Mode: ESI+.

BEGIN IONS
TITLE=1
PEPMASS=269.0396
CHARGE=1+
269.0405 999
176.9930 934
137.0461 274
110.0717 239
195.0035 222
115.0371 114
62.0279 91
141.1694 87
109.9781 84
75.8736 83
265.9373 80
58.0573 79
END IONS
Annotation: [M+Na]+ of C6H15O8P; best candidate, uncertain: glycero-3-phospho-(1'-glycerol), O=P(O)(OCC(O)CO)OCC(O)CO. Another ion of the same compound would help confirm this. Estimated probability 0.67. Retention time: 5.6 min. CE 35.
Fragment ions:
  269.0405 C6H15NaO8P+ (precursor)
  195.0035 C3H9NaO6P+
  176.9930 C3H7NaO5P+
  115.0371 C3H8NaO3+

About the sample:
Source: Vibrio cholerae
Acquired on: Thermo Fusion Orbitrap
Study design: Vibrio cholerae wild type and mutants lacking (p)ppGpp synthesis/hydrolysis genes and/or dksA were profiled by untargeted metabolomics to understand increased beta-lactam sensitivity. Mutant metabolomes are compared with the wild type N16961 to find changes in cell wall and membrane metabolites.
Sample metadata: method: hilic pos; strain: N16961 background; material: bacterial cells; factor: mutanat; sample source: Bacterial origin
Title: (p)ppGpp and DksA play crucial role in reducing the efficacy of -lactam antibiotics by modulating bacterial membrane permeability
